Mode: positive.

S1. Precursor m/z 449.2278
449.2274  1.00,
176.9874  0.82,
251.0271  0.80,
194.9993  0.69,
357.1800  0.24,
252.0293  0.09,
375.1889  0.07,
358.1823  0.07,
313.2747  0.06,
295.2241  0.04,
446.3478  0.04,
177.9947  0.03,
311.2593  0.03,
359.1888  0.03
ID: Best ion formula, uncertain: C19H39NaO8P+. This ion alone may not settle the call. RT = 385 s

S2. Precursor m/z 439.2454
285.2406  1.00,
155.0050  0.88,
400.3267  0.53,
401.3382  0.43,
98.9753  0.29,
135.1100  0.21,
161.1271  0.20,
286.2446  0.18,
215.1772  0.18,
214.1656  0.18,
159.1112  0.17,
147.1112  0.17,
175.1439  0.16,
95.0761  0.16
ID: Best ion formula, uncertain: C20H40O8P+. Some main peaks are unassigned, so the spectrum may be mixed. RT = 389 s

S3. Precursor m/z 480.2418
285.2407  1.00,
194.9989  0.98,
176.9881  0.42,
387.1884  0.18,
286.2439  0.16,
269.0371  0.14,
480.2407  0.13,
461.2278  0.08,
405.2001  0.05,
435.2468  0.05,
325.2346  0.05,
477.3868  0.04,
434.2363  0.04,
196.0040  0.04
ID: Composition C20H41NaO9P+; not identified further. The selected precursor is its M+1 isotope peak. RT = 390 s

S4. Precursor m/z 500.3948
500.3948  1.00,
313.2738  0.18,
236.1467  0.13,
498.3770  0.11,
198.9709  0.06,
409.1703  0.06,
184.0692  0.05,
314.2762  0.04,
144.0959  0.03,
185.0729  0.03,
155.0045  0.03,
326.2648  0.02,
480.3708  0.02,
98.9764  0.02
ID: Best ion formula, uncertain: C28H54NO6+. RT = 401 s

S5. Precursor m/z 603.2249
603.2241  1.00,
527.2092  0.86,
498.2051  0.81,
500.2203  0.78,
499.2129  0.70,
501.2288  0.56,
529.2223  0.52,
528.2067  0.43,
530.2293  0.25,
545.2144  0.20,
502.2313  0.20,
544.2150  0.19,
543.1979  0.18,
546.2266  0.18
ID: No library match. Tentative formulas, best first: C30H34F3N4O4S+ 0.15. Mass differences fit C2H2O3 to 529.2223. RT = 494 s

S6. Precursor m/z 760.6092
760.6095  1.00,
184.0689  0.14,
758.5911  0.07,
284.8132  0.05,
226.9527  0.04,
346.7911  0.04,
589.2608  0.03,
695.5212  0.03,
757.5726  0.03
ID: Best ion formula, uncertain: C46H82NO7+. RT = 561 s

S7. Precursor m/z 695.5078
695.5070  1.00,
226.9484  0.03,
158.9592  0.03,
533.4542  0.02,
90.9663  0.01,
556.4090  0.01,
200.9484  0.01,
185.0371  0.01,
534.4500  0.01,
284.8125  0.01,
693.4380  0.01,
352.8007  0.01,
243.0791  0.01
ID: Reads as inorganic or metal-containing ion. A better scan would help confirm this. Estimated probability 0.78. RT = 622 s

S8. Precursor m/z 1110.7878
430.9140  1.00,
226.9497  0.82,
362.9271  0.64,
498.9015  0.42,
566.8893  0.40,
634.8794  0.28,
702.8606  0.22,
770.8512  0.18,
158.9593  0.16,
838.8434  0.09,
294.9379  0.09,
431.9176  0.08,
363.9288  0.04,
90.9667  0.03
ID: Likely salt cluster ion: C16H12O28F6Na15+. Estimated probability 0.90. RT = 720 s

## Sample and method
Sample origin: Kyphosus sandwicensis
MS platform: maXis
Preparation in this study: Gut section extracts analysed by untargeted LC-MS/MS on a maXis qTOF instrument; extraction blanks included.
Sample: material: gut (foregut or midgut); treatment: Sargassum diet; setting: farmed
Data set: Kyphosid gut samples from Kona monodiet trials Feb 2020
Tags: fish, seaweed, digestion, metabolomics
